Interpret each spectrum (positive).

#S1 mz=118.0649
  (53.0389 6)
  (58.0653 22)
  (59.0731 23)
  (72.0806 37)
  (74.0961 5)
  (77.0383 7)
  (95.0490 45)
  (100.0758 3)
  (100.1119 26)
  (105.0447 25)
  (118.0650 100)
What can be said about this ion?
Composition C8H8N+; not identified further. It comes off at 358 s.

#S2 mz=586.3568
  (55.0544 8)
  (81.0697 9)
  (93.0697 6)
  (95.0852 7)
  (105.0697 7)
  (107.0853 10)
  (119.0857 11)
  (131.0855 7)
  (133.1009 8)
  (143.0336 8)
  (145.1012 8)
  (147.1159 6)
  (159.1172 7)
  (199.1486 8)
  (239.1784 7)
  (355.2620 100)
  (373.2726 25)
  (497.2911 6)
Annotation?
Composition C30H52NO10+; not identified further. Some main peaks are unassigned, so the spectrum may be mixed. It comes off at 343 s.

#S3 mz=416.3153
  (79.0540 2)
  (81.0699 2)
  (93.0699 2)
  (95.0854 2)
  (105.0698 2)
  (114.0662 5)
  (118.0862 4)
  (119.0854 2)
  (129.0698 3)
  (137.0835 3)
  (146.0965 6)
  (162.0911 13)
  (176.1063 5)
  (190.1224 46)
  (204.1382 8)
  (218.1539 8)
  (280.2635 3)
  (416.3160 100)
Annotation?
Ion formula probably C26H42NO3+. This scan alone may not settle the call. (p = 0.80). It comes off at 346 s.
Annotated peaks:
- m/z 79.0540 C6H7+
- m/z 81.0699 C6H9+
- m/z 93.0699 C7H9+
- m/z 95.0854 C7H11+
- m/z 105.0698 C8H9+
- m/z 118.0862 C5H12NO2+
- m/z 119.0854 C9H11+
- m/z 129.0698 C10H9+
- m/z 146.0965 C10H12N+
- m/z 162.0911 C10H12NO+
- m/z 176.1063 C11H14NO+
- m/z 190.1224 C12H16NO+
- m/z 204.1382 C13H18NO+
- m/z 218.1539 C14H20NO+
- m/z 280.2635 C18H34NO+
- m/z 416.3160 precursor

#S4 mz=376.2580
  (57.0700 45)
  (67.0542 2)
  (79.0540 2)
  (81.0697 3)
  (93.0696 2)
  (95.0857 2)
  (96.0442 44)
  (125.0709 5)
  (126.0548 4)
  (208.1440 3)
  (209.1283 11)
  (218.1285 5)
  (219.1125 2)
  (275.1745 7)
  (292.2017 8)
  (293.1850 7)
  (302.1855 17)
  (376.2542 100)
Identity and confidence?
Small ions: 126.0548 C6H8NO2+, 125.0709 C6H9N2O+, 96.0442 C5H6NO+, 81.0697 C6H9+, 57.0700 C4H9+. Formula candidates: C21H34N3O3+ (95% of fragment height). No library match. It comes off at 373 s.

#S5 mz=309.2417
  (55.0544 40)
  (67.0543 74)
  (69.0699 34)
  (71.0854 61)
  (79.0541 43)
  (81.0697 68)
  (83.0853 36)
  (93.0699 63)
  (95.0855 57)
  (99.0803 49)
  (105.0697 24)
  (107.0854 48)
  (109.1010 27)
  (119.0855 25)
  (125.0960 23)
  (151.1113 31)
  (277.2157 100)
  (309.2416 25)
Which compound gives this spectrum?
Tentatively the lipid FA 18:3;O methyl ester (C19H32O3, [M+H]+). (p = 0.64). It comes off at 362 s.
Annotated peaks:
- m/z 55.0544 C4H7+
- m/z 67.0543 C5H7+
- m/z 69.0699 C5H9+
- m/z 71.0854 C5H11+
- m/z 79.0541 C6H7+
- m/z 81.0697 C6H9+
- m/z 83.0853 C6H11+
- m/z 93.0699 C7H9+
- m/z 95.0855 C7H11+
- m/z 99.0803 C6H11O+
- m/z 105.0697 C8H9+
- m/z 107.0854 C8H11+
- m/z 109.1010 C8H13+
- m/z 119.0855 C9H11+
- m/z 125.0960 C8H13O+
- m/z 151.1113 C10H15O+
- m/z 277.2157 C18H29O2+ (loss of CH4O)
- m/z 309.2416 precursor

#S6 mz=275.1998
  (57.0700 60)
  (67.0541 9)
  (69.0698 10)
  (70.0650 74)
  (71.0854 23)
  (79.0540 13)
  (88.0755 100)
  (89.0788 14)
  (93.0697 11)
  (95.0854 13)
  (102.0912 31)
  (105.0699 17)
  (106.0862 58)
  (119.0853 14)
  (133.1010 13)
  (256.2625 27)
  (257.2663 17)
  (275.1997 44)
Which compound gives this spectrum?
Small ions: 133.1010 C10H13+, 119.0853 C9H11+, 105.0699 C8H9+, 95.0854 C7H11+, 93.0697 C7H9+, 79.0540 C6H7+, 71.0854 C5H11+, 70.0650 C4H8N+, 69.0698 C5H9+, 67.0541 C5H7+, 57.0700 C4H9+. Commonly read as 70.0650 (proline immonium), though other structures fit. No formula scored well. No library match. It comes off at 340 s.

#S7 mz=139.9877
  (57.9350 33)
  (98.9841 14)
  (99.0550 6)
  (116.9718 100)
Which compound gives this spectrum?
Likely inorganic or metal-containing ion. (p = 0.80). It comes off at 362 s.

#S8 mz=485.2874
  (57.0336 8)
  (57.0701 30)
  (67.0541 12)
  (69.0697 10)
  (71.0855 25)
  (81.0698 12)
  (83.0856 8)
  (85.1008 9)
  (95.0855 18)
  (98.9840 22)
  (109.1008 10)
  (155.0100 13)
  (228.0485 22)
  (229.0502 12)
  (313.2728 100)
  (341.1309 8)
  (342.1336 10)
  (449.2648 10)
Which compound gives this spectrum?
Tentatively the lipid LPG 16:0 (C22H45O9P, [M+H]+). (p = 0.65). It comes off at 364 s.
Annotated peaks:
- m/z 57.0336 C3H5O+
- m/z 57.0701 C4H9+
- m/z 67.0541 C5H7+
- m/z 69.0697 C5H9+
- m/z 71.0855 C5H11+
- m/z 81.0698 C6H9+
- m/z 83.0856 C6H11+
- m/z 85.1008 C6H13+
- m/z 95.0855 C7H11+
- m/z 98.9840 H4O4P+
- m/z 109.1008 C8H13+
- m/z 155.0100 C3H8O5P+
- m/z 313.2728 C19H37O3+
- m/z 449.2648 C22H42O7P+ (loss of 2 H2O)

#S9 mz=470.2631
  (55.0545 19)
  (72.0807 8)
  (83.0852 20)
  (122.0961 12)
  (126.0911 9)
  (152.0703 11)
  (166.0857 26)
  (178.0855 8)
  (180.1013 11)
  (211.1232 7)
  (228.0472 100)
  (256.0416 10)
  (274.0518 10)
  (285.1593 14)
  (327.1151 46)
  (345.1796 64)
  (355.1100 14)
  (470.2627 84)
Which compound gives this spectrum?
Small ions: 152.0703 C8H10NO2+, 126.0911 C7H12NO+, 122.0961 C8H12N+, 83.0852 C6H11+, 72.0807 C4H10N+, 55.0545 C4H7+. No formula scored well. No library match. It comes off at 350 s.

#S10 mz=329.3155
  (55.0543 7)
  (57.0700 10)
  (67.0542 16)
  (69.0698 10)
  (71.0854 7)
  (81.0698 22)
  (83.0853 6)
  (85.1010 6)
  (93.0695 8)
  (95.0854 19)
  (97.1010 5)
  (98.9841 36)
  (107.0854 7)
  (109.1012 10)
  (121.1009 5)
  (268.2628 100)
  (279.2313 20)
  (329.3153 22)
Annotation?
[M+H]+ of C19H40N2O2; a weak lead is N,N-dimethyl-3-(tetradecanoylamino)propan-1-amine oxide, CCCCCCCCCCCCCC(=O)NCCC[N+](C)(C)[O-] or something close to it. (p = 0.65). It comes off at 370 s.
Annotated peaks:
- m/z 55.0543 C4H7+
- m/z 57.0700 C4H9+
- m/z 67.0542 C5H7+
- m/z 69.0698 C5H9+
- m/z 71.0854 C5H11+
- m/z 81.0698 C6H9+
- m/z 83.0853 C6H11+
- m/z 85.1010 C6H13+
- m/z 93.0695 C7H9+
- m/z 95.0854 C7H11+
- m/z 97.1010 C7H13+
- m/z 107.0854 C8H11+
- m/z 109.1012 C8H13+
- m/z 121.1009 C9H13+
- m/z 268.2628 C17H34NO+ (loss of C2H7NO)
- m/z 329.3153 precursor
Possible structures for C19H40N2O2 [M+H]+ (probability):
- 0.65 N,N-dimethyl-3-(tetradecanoylamino)propan-1-amine oxide, CCCCCCCCCCCCCC(=O)NCCC[N+](C)(C)[O-]
- 0.35 none of these

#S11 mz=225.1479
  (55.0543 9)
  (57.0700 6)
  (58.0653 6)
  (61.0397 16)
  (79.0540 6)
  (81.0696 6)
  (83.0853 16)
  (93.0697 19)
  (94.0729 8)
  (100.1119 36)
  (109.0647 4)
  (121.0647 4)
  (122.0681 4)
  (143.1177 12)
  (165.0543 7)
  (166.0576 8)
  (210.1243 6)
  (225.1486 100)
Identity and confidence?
Ion formula probably C13H21O3+. This scan alone may not settle the call. It comes off at 350 s.

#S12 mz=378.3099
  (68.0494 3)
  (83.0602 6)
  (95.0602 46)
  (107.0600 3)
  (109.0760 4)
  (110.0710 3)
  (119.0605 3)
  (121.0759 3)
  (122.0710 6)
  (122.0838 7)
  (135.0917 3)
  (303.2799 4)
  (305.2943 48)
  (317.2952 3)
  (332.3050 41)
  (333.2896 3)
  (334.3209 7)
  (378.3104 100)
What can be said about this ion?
Losses from the precursor: CO2 to 334.3209, CH2O2 to 332.3050. Formula candidates: C22H40N3O2+ (100% of fragment height). Top candidate: [M+H]+ of C22H39N3O2. If C22H40N3O2+: assigned ions: 334.3209 C21H40N3+, 333.2896 C21H37N2O+, 332.3050 C21H38N3+, 317.2952 C21H37N2+, 305.2943 C20H37N2+, 303.2799 C20H35N2+, 135.0917 C8H11N2+, 122.0710 C6H8N3+, 121.0759 C7H9N2+, 119.0605 C7H7N2+, 110.0710 C5H8N3+, 109.0760 C6H9N2+, 107.0600 C6H7N2+, 95.0602 C5H7N2+, 83.0602 C4H7N2+, 68.0494 C4H6N+. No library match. It comes off at 365 s.

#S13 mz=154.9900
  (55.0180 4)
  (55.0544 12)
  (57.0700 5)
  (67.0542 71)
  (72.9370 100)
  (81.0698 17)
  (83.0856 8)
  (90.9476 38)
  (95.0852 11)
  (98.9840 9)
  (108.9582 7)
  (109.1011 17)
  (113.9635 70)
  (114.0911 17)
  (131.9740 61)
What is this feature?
Likely iron adduct ion: FeC4H7N2O+. (p = 0.95). It comes off at 369 s.

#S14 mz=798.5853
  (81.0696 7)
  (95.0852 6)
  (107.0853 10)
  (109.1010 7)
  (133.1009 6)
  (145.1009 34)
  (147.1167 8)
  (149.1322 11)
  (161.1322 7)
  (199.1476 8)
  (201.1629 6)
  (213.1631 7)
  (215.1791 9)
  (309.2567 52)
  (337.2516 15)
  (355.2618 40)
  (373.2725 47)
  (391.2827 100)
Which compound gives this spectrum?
[2M+NH4]+ of C24H38O4; probably 12-Ketolithocholic acid, CC(CCC(=O)O)C1CCC2C3CCC4CC(O)CCC4(C)C3CC(=O)C12C or a near isomer. Another ion of the same compound would help confirm this. (p = 0.78). It comes off at 373 s.
Annotated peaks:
- m/z 81.0696 C6H9+
- m/z 95.0852 C7H11+
- m/z 107.0853 C8H11+
- m/z 109.1010 C8H13+
- m/z 133.1009 C10H13+
- m/z 145.1009 C11H13+
- m/z 147.1167 C11H15+
- m/z 149.1322 C11H17+
- m/z 161.1322 C12H17+
- m/z 199.1476 C15H19+
- m/z 201.1629 C15H21+
- m/z 213.1631 C16H21+
- m/z 215.1791 C16H23+
- m/z 309.2567 C23H33+
- m/z 337.2516 C24H33O+
- m/z 355.2618 C24H35O2+
- m/z 373.2725 C24H37O3+
- m/z 391.2827 C24H39O4+

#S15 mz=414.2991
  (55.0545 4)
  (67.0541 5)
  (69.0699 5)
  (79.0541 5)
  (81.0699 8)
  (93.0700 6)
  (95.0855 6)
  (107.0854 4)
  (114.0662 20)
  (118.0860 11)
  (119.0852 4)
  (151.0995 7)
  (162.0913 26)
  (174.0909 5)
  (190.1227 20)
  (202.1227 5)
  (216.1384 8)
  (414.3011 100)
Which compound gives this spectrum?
Ion formula probably C26H40NO3+. (p = 0.54). It comes off at 340 s.
Annotated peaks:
- m/z 55.0545 C4H7+
- m/z 67.0541 C5H7+
- m/z 69.0699 C5H9+
- m/z 79.0541 C6H7+
- m/z 81.0699 C6H9+
- m/z 93.0700 C7H9+
- m/z 95.0855 C7H11+
- m/z 107.0854 C8H11+
- m/z 118.0860 C5H12NO2+
- m/z 119.0852 C9H11+
- m/z 151.0995 C9H13NO+•
- m/z 162.0913 C10H12NO+
- m/z 174.0909 C11H12NO+
- m/z 190.1227 C12H16NO+
- m/z 202.1227 C13H16NO+
- m/z 216.1384 C14H18NO+
- m/z 414.3011 precursor

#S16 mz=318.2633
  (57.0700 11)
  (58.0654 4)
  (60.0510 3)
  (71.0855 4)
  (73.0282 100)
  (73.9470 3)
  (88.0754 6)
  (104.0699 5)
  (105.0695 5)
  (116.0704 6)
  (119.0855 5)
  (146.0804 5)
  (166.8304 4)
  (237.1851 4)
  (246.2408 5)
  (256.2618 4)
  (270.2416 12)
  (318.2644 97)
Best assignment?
Ion formula probably C17H36NO4+. (p = 0.88). It comes off at 351 s.
Annotated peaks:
- m/z 57.0700 C4H9+
- m/z 71.0855 C5H11+
- m/z 73.0282 C3H5O2+
- m/z 88.0754 C4H10NO+
- m/z 104.0699 C4H10NO2+
- m/z 105.0695 C8H9+
- m/z 116.0704 C5H10NO2+
- m/z 119.0855 C9H11+
- m/z 146.0804 C6H12NO3+
- m/z 270.2416 C16H32NO2+ (loss of CH4O2)
- m/z 318.2644 precursor

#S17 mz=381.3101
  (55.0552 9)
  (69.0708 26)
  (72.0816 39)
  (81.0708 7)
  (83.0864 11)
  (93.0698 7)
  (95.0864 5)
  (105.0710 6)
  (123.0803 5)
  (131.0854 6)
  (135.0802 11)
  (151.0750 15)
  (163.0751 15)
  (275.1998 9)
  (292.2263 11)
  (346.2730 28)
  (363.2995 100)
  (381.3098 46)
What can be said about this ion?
Ion formula probably C22H41N2O3+. (p = 0.56). It comes off at 338 s.
Annotated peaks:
- m/z 72.0816 C4H10N+
- m/z 93.0698 C7H9+
- m/z 123.0803 C8H11O+
- m/z 131.0854 C10H11+
- m/z 135.0802 C9H11O+
- m/z 151.0750 C9H11O2+
- m/z 163.0751 C10H11O2+
- m/z 292.2263 C18H30NO2+ (loss of C4H11NO)
- m/z 346.2730 C22H36NO2+ (loss of H2O + NH3)
- m/z 363.2995 C22H39N2O2+ (loss of H2O)
- m/z 381.3098 precursor

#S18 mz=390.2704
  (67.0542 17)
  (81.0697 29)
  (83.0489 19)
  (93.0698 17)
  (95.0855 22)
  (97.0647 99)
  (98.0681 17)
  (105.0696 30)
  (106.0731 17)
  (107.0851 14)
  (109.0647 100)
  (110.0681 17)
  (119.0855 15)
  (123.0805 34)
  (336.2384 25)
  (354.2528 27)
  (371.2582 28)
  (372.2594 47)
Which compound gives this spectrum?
Ion formula probably C24H37O4+. What was isolated is the M+1 isotope of that ion. (p = 0.89). It comes off at 361 s.

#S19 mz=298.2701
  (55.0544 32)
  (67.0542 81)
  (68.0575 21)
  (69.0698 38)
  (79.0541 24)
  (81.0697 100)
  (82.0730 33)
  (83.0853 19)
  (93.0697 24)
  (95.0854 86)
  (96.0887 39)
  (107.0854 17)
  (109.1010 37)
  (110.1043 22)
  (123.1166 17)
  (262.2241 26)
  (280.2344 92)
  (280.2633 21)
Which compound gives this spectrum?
Small ions: 95.0854 C7H11+, 93.0697 C7H9+, 83.0853 C6H11+, 81.0697 C6H9+, 79.0541 C6H7+, 69.0698 C5H9+, 67.0542 C5H7+, 55.0544 C4H7+. No formula scored well. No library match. It comes off at 366 s.

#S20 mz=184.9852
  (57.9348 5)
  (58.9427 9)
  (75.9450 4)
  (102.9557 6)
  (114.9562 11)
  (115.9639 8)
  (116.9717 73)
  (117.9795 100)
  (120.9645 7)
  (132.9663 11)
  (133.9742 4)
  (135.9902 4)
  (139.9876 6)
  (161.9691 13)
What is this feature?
Likely inorganic or metal-containing ion. (p = 0.80). It comes off at 370 s.

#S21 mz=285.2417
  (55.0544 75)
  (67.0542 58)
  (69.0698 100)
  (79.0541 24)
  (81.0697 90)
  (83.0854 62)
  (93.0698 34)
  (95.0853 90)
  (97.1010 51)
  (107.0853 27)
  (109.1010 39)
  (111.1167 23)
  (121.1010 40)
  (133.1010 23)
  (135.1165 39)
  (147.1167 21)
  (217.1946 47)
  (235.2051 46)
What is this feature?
Composition C17H33O3+; not identified further. (p = 1.00). It comes off at 368 s.
Annotated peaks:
- m/z 55.0544 C4H7+
- m/z 67.0542 C5H7+
- m/z 69.0698 C5H9+
- m/z 79.0541 C6H7+
- m/z 81.0697 C6H9+
- m/z 83.0854 C6H11+
- m/z 93.0698 C7H9+
- m/z 95.0853 C7H11+
- m/z 97.1010 C7H13+
- m/z 107.0853 C8H11+
- m/z 109.1010 C8H13+
- m/z 111.1167 C8H15+
- m/z 121.1010 C9H13+
- m/z 133.1010 C10H13+
- m/z 135.1165 C10H15+
- m/z 147.1167 C11H15+
- m/z 217.1946 C16H25+ (loss of CH8O3)
- m/z 235.2051 C16H27O+ (loss of CH6O2)

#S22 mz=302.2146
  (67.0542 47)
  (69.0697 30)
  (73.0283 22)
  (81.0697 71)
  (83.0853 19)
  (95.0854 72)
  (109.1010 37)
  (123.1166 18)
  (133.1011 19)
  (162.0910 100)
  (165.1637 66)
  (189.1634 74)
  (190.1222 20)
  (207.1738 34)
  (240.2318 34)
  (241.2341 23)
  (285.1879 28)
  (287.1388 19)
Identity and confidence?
Ion formula probably C16H32NO2S+. (p = 0.81). It comes off at 347 s.
Annotated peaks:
- m/z 67.0542 C5H7+
- m/z 69.0697 C5H9+
- m/z 73.0283 C3H5O2+
- m/z 81.0697 C6H9+
- m/z 83.0853 C6H11+
- m/z 95.0854 C7H11+
- m/z 109.1010 C8H13+
- m/z 123.1166 C9H15+
- m/z 133.1011 C10H13+
- m/z 165.1637 C12H21+
- m/z 189.1634 C14H21+
- m/z 207.1738 C14H23O+ (loss of C2H9NOS)
- m/z 240.2318 C15H30NO+ (loss of CH2OS)
- m/z 285.1879 C16H29O2S+ (loss of NH3)

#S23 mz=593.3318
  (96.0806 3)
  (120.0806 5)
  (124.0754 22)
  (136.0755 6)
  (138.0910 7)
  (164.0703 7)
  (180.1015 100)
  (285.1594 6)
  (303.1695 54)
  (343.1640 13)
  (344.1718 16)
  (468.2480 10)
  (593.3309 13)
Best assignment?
[M+H]+ of C33H44N4O6, probably Urobilinogen, CCC1=C(C)C(Cc2[nH]c(Cc3[nH]c(CC4NC(=O)C(C)=C4CC)c(C)c3CCC(=O)O)c(CCC(=O)O)c2C)NC1=O. (p = 0.71). It comes off at 349 s.
Annotated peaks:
- m/z 120.0806 C8H10N+
- m/z 124.0754 C7H10NO+
- m/z 136.0755 C8H10NO+
- m/z 138.0910 C8H12NO+
- m/z 164.0703 C9H10NO2+
- m/z 180.1015 C10H14NO2+
- m/z 285.1594 C17H21N2O2+
- m/z 303.1695 C17H23N2O3+
- m/z 343.1640 C19H23N2O4+
- m/z 344.1718 C19H24N2O4+•
- m/z 468.2480 C26H34N3O5+
- m/z 593.3309 precursor
Possible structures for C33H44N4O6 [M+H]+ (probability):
- 0.71 Urobilinogen, CCC1=C(C)C(Cc2[nH]c(Cc3[nH]c(CC4NC(=O)C(C)=C4CC)c(C)c3CCC(=O)O)c(CCC(=O)O)c2C)NC1=O
- 0.06 CCC1=C(C)C(Cc2[nH]c(Cc3[nH]c(CC4NC(=O)C(CC)=C4C)c(C)c3CCC(=O)O)c(CCC(=O)O)c2C)NC1=O
- 0.23 none of these

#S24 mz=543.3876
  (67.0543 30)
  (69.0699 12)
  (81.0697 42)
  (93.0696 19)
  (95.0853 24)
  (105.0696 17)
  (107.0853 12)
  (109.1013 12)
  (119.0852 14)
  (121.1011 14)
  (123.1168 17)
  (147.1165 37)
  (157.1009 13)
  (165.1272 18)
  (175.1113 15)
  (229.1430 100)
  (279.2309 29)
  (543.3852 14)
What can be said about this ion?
Ion formula probably C30H55O8+. (p = 0.78). It comes off at 367 s.
Annotated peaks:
- m/z 67.0543 C5H7+
- m/z 69.0699 C5H9+
- m/z 81.0697 C6H9+
- m/z 93.0696 C7H9+
- m/z 95.0853 C7H11+
- m/z 105.0696 C8H9+
- m/z 107.0853 C8H11+
- m/z 109.1013 C8H13+
- m/z 119.0852 C9H11+
- m/z 121.1011 C9H13+
- m/z 123.1168 C9H15+
- m/z 147.1165 C11H15+
- m/z 157.1009 C12H13+
- m/z 165.1272 C11H17O+
- m/z 175.1113 C12H15O+
- m/z 229.1430 C12H21O4+
- m/z 279.2309 C18H31O2+
- m/z 543.3852 precursor

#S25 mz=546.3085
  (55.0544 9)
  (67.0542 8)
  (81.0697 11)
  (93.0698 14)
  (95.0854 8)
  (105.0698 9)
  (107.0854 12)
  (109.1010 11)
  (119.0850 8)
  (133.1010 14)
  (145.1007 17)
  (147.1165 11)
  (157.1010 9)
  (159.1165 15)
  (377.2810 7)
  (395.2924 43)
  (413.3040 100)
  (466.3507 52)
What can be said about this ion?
Composition C27H48NO8S+; not identified further. (p = 0.97). It comes off at 363 s.
Annotated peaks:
- m/z 55.0544 C4H7+
- m/z 67.0542 C5H7+
- m/z 81.0697 C6H9+
- m/z 93.0698 C7H9+
- m/z 95.0854 C7H11+
- m/z 105.0698 C8H9+
- m/z 107.0854 C8H11+
- m/z 109.1010 C8H13+
- m/z 119.0850 C9H11+
- m/z 133.1010 C10H13+
- m/z 145.1007 C11H13+
- m/z 147.1165 C11H15+
- m/z 157.1010 C12H13+
- m/z 159.1165 C12H15+
- m/z 466.3507 C27H48NO5+ (loss of SO3)

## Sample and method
Organism: Mus musculus
Mass spectrometer: Q Exactive
Preparation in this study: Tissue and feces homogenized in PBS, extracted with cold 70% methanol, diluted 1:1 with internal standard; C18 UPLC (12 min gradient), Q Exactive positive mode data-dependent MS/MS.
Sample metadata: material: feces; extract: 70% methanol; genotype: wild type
Study: BAAT knockout mouse metabolome
Repository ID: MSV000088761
